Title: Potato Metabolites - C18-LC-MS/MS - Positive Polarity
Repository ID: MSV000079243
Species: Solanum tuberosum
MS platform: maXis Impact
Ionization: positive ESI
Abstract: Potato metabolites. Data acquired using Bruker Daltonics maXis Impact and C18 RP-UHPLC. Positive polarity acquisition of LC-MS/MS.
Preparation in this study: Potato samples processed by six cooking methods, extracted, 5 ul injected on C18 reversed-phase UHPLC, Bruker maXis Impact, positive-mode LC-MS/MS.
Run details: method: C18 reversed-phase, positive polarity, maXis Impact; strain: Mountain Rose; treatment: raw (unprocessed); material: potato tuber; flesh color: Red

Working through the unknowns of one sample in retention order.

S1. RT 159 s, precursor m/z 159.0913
(79.0558 4.53);(89.0406 11.21);(90.0473 7.36)
(91.0570 13.24);(93.0569 11.66) C6H7N+•;(105.0696 7.70) C8H9+ (loss of C2H2N2)
(115.0530 62.84);(116.0600 17.32);(117.0317 6.46)
(117.0575 100.00) C8H7N+•;(117.0833 7.48);(118.0639 9.85)
(119.0732 4.64);(124.9678 8.95);(129.8490 6.23)
(130.0416 8.27);(130.0647 74.41) C9H8N+ (loss of CH3N);(130.0919 8.38)
(131.0685 19.25);(132.0804 43.14) C9H10N+ (loss of HCN);(133.0798 10.19)
(140.0478 21.40);(141.0542 4.98);(142.0648 29.57) C10H8N+ (loss of NH3)
(143.0704 9.97);(144.0732 5.32);(157.0793 12.12)
(159.0908 4.98) C10H11N2+ precursor
Call: Tentative composition C10H11N2+. May be an in-source fragment. Confidence 0.79.

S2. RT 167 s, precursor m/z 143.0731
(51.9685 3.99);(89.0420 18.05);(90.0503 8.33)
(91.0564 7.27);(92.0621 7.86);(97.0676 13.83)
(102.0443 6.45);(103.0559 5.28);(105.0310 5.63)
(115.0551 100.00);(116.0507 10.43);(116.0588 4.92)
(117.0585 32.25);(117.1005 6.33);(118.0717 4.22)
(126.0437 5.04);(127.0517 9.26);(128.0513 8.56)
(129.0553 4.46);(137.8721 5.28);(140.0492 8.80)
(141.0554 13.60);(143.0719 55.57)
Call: Mass differences fit CH2O2 to 97.0676, 3 H2O to 89.0420. Low-mass fragments fit 115.0551 C9H7+.

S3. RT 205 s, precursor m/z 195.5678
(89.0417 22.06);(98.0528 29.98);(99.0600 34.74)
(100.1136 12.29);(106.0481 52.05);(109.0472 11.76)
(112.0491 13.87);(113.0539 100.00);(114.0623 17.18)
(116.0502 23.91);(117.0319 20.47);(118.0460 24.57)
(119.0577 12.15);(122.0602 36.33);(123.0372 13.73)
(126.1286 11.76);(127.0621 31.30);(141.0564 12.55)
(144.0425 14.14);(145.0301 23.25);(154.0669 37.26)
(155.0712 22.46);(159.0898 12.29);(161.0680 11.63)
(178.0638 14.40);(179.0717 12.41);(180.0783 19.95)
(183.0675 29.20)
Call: Unassigned.

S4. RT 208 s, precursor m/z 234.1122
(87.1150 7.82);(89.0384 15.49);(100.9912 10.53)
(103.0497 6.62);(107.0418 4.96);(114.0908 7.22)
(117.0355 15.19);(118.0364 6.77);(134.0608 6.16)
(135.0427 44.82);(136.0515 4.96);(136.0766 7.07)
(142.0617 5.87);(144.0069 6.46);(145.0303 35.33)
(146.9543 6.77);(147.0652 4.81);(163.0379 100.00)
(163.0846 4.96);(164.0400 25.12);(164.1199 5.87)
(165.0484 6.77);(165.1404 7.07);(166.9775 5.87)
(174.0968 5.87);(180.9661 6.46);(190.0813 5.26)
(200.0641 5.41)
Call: The ion is C13H16NO3+. A better scan would help confirm this.

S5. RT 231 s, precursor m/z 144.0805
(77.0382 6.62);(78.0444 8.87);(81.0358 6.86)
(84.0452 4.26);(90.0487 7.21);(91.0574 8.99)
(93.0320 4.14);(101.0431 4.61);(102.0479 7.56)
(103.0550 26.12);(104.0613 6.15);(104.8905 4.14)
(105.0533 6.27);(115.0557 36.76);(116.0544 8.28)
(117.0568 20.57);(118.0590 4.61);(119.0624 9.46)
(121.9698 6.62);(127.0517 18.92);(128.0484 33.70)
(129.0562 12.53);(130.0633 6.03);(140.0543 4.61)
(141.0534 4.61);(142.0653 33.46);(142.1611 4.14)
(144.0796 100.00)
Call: The ion is C10H10N+. A better scan would help confirm this.

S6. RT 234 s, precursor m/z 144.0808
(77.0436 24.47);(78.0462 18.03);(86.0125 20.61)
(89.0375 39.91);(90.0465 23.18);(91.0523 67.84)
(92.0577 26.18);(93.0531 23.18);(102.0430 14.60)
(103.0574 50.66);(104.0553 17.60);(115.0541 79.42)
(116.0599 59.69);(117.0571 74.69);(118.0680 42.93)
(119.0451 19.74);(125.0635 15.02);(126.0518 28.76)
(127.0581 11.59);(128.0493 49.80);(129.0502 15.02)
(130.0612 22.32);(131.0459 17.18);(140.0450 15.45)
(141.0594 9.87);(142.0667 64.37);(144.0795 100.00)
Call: The ion is C10H10N+. A better scan would help confirm this.

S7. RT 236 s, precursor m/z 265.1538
(86.0972 1.79);(91.0564 3.62);(92.0565 2.10)
(93.0718 3.52);(94.0724 2.13);(94.0897 1.76)
(102.0444 2.47);(103.0555 17.08);(110.0703 2.37)
(110.0870 2.16);(112.1126 1.99);(117.0312 5.17)
(117.0718 2.70);(119.0744 3.45);(120.0809 100.00) C8H10N+
(121.0856 4.39);(122.0884 1.82);(123.0441 5.14) C7H7O2+
(124.0538 1.86);(128.0496 1.72);(135.0446 4.06) C8H7O2+
(145.0266 6.22);(156.1057 2.30);(163.0371 18.86)
(167.1135 1.89);(189.0694 1.66);(221.1297 1.76)
(222.1115 3.38)
Call: [M+H]+ of C14H20N2O3; a weak lead is Phenylalanylvaline, CC(C)C(NC(=O)C(N)Cc1ccccc1)C(=O)O or something close to it. A better scan would help confirm this. Confidence 0.52.

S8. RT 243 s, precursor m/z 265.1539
(84.0826 7.06);(89.0397 14.51);(90.0425 1.94)
(100.0756 1.86);(105.0362 1.56);(107.0504 5.91)
(112.1128 32.50) C7H14N+;(113.1139 2.86);(117.0339 28.39) C8H5O+
(118.0379 1.75);(123.0441 81.74) C7H7O2+;(124.0475 7.19)
(129.1393 6.60) C7H17N2+;(135.0441 63.57) C8H7O2+;(136.0475 5.05)
(136.0754 3.04);(137.0581 2.65);(145.0283 33.96) C9H5O2+
(146.0312 2.37);(163.0387 100.00) C9H7O3+;(164.0421 12.11)
(164.0709 1.90);(165.0534 19.95);(166.0593 1.36)
(220.0970 4.29) C12H14NO3+ (loss of C2H7N);(222.1116 62.65) C12H16NO3+ (loss of C2H5N);(223.1147 8.36)
(243.0641 1.51)
Call: Ion C14H21N2O3+, likely [M+H]+ of C14H20N2O3; structure open. Confidence 0.80.
Candidates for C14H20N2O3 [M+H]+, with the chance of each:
N-(5-aminopentyl)-3-(3,4-dihydroxyphenyl)prop-2-enamide, NCCCCCNC(=O)C=Cc1ccc(O)c(O)c1 (in silico) (0.15)
not listed (0.85)

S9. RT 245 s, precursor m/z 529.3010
(84.0797 9.27);(99.1176 8.37) C7H15+;(112.1116 10.91) C7H14N+
(123.0437 9.72) C7H7O2+;(129.1038 11.36);(129.1374 24.06)
(136.0741 10.46) C6H8N4+•;(144.0832 24.37);(145.0828 19.13)
(163.0362 20.92);(170.0597 18.98) C11H8NO+;(188.0690 38.11)
(217.0955 9.72);(220.0949 43.80);(222.1113 100.00)
(223.1149 11.21);(271.0582 37.96) C13H9N3O4+•;(272.0582 10.31)
(291.1730 29.30);(293.1848 84.62) C16H25N2O3+;(339.1152 13.16)
(363.1125 9.86);(394.9981 8.97);(396.9986 18.24)
(411.0184 8.67);(483.1633 9.27);(487.0323 10.76)
(529.3011 33.47) C28H41N4O6+ precursor
Call: Tentative composition C28H41N4O6+. Confidence 0.81.

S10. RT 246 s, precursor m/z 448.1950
(111.0556 1.22);(120.0446 1.47);(132.0445 3.20)
(134.0598 2.03);(151.0618 1.42);(168.0869 1.85)
(202.0970 2.45);(216.1128 2.34);(230.0917 5.21) C12H12N3O2+
(242.0916 1.48);(257.1026 1.44);(259.1191 100.00)
(260.1212 15.19);(261.1239 1.30);(277.1287 1.73)
(284.1140 26.54);(285.1166 4.17);(301.1402 9.61)
(302.1246 20.75) C14H16N5O3+;(303.1268 3.62);(319.1501 2.94)
(362.1800 1.16);(406.1712 21.14) C18H24N5O6+ (loss of CH2N2);(407.1738 4.70)
(431.1652 1.46);(448.1939 32.86) C19H26N7O6+ precursor
Call: Tentatively NC1=NC2NCC(CNc3ccc(C(=O)NC(CCC(=O)O)C(=O)O)cc3)NC2C(=O)N1 (C19H25N7O6, [M+H]+). Likely class: Carboxylic acids and derivatives. Confidence 0.59.
Candidates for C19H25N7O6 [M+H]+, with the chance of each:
NC1=NC2NCC(CNc3ccc(C(=O)NC(CCC(=O)O)C(=O)O)cc3)NC2C(=O)N1 (0.59)
not listed (0.41)

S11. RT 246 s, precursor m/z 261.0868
(115.0537 5.44) C9H7+;(116.0498 2.85);(117.0349 1.58)
(118.0673 2.87);(120.0819 1.88);(130.0647 1.66)
(140.0480 4.43);(142.0651 26.15) C10H8N+;(143.0683 2.70)
(145.0278 5.88) C9H5O2+;(145.0760 3.33);(146.0755 2.61)
(149.0584 2.67);(154.0640 1.04);(158.9728 1.23)
(160.0738 2.67);(162.0257 1.20);(163.0371 1.60)
(170.0594 100.00) C11H8NO+ (loss of C2H5NO3);(171.0639 11.47);(171.0954 1.38)
(177.0546 6.32) C10H9O3+ (loss of C3H4N2O);(188.0701 20.65) C11H10NO2+ (loss of C2H3NO2);(189.0726 1.81)
Call: Tentatively O=C(O)C1Cc2c([nH]c3ccccc23)C(C(=O)O)N1 (C13H12N2O4, [M+H]+). Confidence 0.58.
Candidates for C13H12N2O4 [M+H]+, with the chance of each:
O=C(O)C1Cc2c([nH]c3ccccc23)C(C(=O)O)N1 (0.58)
not listed (0.42)

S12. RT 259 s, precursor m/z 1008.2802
(87.0574 3.47);(121.0252 4.07);(122.0335 3.53)
(129.0550 3.53);(129.1024 7.07);(133.1064 4.49)
(136.0734 4.19);(175.1151 4.19) C9H19OS+;(177.0368 3.65)
(195.0808 3.41);(226.1518 9.22);(271.0587 100.00)
(272.0616 17.66);(273.0678 4.37);(275.0921 7.67) C15H15O5+
(317.0537 3.83);(384.6814 3.83);(433.1140 14.31)
(434.1150 9.22) C13H24NO15+;(435.1252 6.77);(571.2360 3.41)
(846.2277 25.51) C39H44NO18S+;(847.2294 8.14);(848.2311 3.41)
(930.3672 4.61);(933.2449 4.49) C43H49O21S+ (loss of C2H5NO2);(933.7133 4.97)
(1008.2890 16.77) C45H54NO23S+ precursor
Call: Tentative composition C45H54NO23S+. Confidence 0.80.

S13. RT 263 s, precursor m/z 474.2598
(84.0816 3.58);(86.1028 1.97);(91.0519 1.86)
(112.1111 2.48);(123.0435 11.85) C7H7O2+ from *Cc1ccc(O)c(O)c1;(129.0995 3.12)
(129.1364 2.03);(141.1152 2.59);(157.1023 1.80)
(162.0376 2.20);(164.0653 2.20);(165.0550 16.75) C9H9O3+ from *C(=O)CCc1ccc(O)c(O)c1
(186.1677 2.00);(187.1042 2.25);(199.1817 3.69)
(200.1398 2.20);(222.1115 100.00) C12H16NO3+ from *CCCNC(=O)CCc1ccc(O)c(O)c1;(223.1139 18.24)
(224.1118 2.98);(236.1260 14.07);(253.1499 2.31)
(293.1894 3.29);(294.1777 1.86);(310.2108 4.53) C16H28N3O3+
(456.2495 3.88);(457.2419 4.48);(458.2464 4.50)
(474.2593 43.55) C25H36N3O6+ precursor
Call: [M+H]+ of C25H35N3O6, probably Di-dihydrocaffeoyl spermidine, O=C(CCc1ccc(O)c(O)c1)NCCCCNCCCNC(=O)CCc1ccc(O)c(O)c1. Likely class: Phenols. Confidence 0.76.
Candidates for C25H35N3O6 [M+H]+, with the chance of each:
Di-dihydrocaffeoyl spermidine, O=C(CCc1ccc(O)c(O)c1)NCCCCNCCCNC(=O)CCc1ccc(O)c(O)c1 (0.76)
NCCCCN(CCCNC(=O)CCc1ccc(O)c(O)c1)C(=O)CCc1ccc(O)c(O)c1 (0.06)
NCCCNCCCCN(C(=O)CCc1ccc(O)c(O)c1)C(=O)CCc1ccc(O)c(O)c1 (0.03)
NCCCN(CCCCNC(=O)CCc1ccc(O)c(O)c1)C(=O)CCc1ccc(O)c(O)c1 (0.03)
not listed (0.12)

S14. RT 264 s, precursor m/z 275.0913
(81.8864 7.86);(91.0542 9.50) C7H7+;(93.0524 8.61)
(97.0305 7.42);(98.0654 9.34);(99.0088 6.82)
(103.0537 11.13) C8H7+;(107.0492 67.38) C7H7O+;(118.0751 9.05)
(118.9822 9.79);(121.0299 11.87);(121.0654 24.04) C8H9O+
(122.0291 6.68);(123.0328 7.42);(135.0440 19.43) C8H7O2+
(137.0609 8.46);(139.0395 100.00) C7H7O3+;(140.0458 7.27)
(145.0639 13.65) C10H9O+;(149.0578 40.94);(155.0639 8.46)
(161.0610 10.24);(163.0767 14.39);(173.0616 16.47)
(174.0311 7.27);(184.0738 6.53);(191.0694 27.15) C11H11O3+ (loss of C4H4O2)
(264.0540 9.20)
Call: Tentatively Afzelechin, Oc1ccc(C2Oc3cc(O)cc(O)c3CC2O)cc1 (C15H14O5, [M+H]+). Likely class: Flavonoids. Confidence 0.58.
Candidates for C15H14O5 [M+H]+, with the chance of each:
Afzelechin, Oc1ccc(C2Oc3cc(O)cc(O)c3CC2O)cc1 (0.58)
2-(3-hydroxyphenyl)-3,4-dihydro-2H-chromene-3,5,7-triol, Oc1cccc(C2Oc3cc(O)cc(O)c3CC2O)c1 (in silico) (0.05)
Apiforol, Oc1ccc(C2CC(O)c3c(O)cc(O)cc3O2)cc1 (0.03)
not listed (0.34)

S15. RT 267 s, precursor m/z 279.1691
(80.0649 2.15);(91.0535 2.35);(93.0704 3.00)
(94.0608 1.94);(94.0781 2.45);(103.0556 15.67)
(104.0586 4.46);(105.0636 2.08);(107.0930 1.84)
(117.0716 1.77);(120.0809 100.00) C8H10N+;(121.0624 1.98)
(121.0841 10.26);(122.0860 1.43);(122.9665 1.67)
(126.9494 1.64);(130.0666 1.64);(132.1006 2.04)
(137.0608 2.32);(169.1062 1.74);(179.0664 1.64)
(186.0320 1.47);(191.0335 1.47);(191.0847 2.18)
(203.0957 1.60);(207.1107 1.47);(230.9915 1.47)
(237.1545 1.60)
Call: [M+H]+ of C15H22N2O3; a weak lead is Phenylalanylisoleucine, CCC(C)C(NC(=O)C(N)Cc1ccccc1)C(=O)O or something close to it. Likely class: Carboxylic acids and derivatives. A better scan would help confirm this. Confidence 0.54.
Candidates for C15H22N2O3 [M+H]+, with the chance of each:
Phenylalanylisoleucine, CCC(C)C(NC(=O)C(N)Cc1ccccc1)C(=O)O (0.06)
H-Phe-Leu-OH, CC(C)CC(NC(=O)C(N)Cc1ccccc1)C(=O)O (0.05)
not listed (0.89)

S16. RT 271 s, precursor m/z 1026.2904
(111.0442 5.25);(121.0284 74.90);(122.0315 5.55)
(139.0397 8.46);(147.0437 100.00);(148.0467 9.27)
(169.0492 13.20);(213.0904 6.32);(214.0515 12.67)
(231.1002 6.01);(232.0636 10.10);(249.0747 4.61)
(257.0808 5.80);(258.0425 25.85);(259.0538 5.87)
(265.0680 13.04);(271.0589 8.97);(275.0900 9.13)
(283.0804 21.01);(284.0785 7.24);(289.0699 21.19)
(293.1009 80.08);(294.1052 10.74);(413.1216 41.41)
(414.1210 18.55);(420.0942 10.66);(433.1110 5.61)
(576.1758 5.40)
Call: Low-mass fragments fit 139.0397 C7H7O3+, 111.0442 C6H7O2+.

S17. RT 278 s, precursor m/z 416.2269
(81.0966 4.07);(99.0449 3.58);(102.0895 8.64)
(108.1077 2.92);(115.0374 4.35);(116.0696 2.92)
(121.1024 4.40);(123.1158 12.05);(130.0598 2.92)
(137.0654 3.74);(145.0496 29.37) C6H9O4+;(159.0684 3.80)
(162.0730 3.58);(163.0388 3.19);(165.0152 3.63)
(176.0460 3.52);(179.0371 2.97);(187.1537 3.13)
(188.0688 3.30);(202.1062 100.00) C9H16NO4+;(203.1089 10.17)
(216.1246 7.21);(228.1233 5.72) C11H18NO4+;(316.0630 4.18)
(330.1096 3.74);(341.1409 3.35);(373.0593 3.35)
(416.2284 7.65) C20H34NO8+ precursor
Call: Ion C20H34NO8+, likely [M+H]+ of C20H33NO8; structure open. A better scan would help confirm this. Confidence 0.84.
Candidates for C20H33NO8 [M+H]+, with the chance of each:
COC(=O)CCC(=O)OC1CC(C)(C)N(CCOC(=O)CCC(=O)O)C(C)(C)C1 (in silico) (0.17)
not listed (0.83)

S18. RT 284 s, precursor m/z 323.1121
(89.0444 8.53);(93.0742 5.48);(99.0424 8.01)
(106.0421 9.27);(111.0463 6.32);(117.0351 39.62)
(118.0381 6.95);(120.0783 7.80);(130.0666 4.21)
(131.0686 5.58);(132.0801 5.16);(134.0338 5.48)
(145.0287 100.00) C9H5O2+;(146.0311 5.06);(146.0540 6.74)
(147.0336 5.48);(147.0795 4.64);(149.0588 33.81) C9H9O2+
(153.0664 4.95);(177.0539 78.81) C10H9O3+;(177.0976 4.85)
(178.0555 14.97);(182.0803 4.32);(187.0795 4.53)
(213.0531 4.32);(222.0976 4.32);(254.1360 4.95)
(262.0287 6.01)
Call: Ion C16H19O7+, likely [M+H]+ of C16H18O7; structure open. A better scan would help confirm this. Confidence 0.74.

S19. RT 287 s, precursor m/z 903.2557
(147.0456 1.09);(271.0599 100.00) C15H11O5+;(272.0619 20.78)
(273.0648 2.28);(301.0692 1.65);(312.0477 2.48)
(433.1125 16.32) C21H21O10+;(434.1158 5.18);(741.2017 15.66) C36H37O17+
(742.2057 7.17);(743.2087 2.23);(903.2563 8.18) C42H47O22+ precursor
Call: Ion C42H47O22+, likely [M]+ of C42H47O22; structure open. Likely class: Flavonoids. Confidence 0.92.
Candidates, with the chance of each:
O=C(C=Cc1ccc(O)cc1)OCC1OC(Oc2cc3c(OC4OC(CO)C(O)C(O)C4O)cc(=O)cc-3oc2-c2ccc(O)cc2)C(OC2OC(CO)C(O)C(O)C2O)C(O)C1O as [M+H]+ (0.05)
O=C(C=Cc1ccc(O)cc1)OCC1OC(OC2C(Oc3cc4c(OC5OC(CO)C(O)C(O)C5O)cc(O)cc4[o+]c3-c3ccc(O)cc3)OC(CO)C(O)C2O)C(O)C(O)C1O as [M]+ (0.05)
not listed (0.90)
